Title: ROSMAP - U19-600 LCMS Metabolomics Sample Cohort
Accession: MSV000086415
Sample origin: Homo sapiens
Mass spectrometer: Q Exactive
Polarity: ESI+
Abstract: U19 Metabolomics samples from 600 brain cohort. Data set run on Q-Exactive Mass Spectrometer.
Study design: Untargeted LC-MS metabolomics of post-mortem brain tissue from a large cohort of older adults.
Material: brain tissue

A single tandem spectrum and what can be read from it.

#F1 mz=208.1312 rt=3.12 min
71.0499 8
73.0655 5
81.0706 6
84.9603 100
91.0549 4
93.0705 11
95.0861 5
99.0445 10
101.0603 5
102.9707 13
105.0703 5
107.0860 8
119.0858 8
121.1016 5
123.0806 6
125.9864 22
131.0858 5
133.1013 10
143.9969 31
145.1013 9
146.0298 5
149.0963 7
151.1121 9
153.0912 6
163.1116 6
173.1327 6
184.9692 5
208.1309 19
Ion formula probably C10H19NNaO2+. This ion alone may not settle the call. Much of the strong signal is not assigned to this ion.
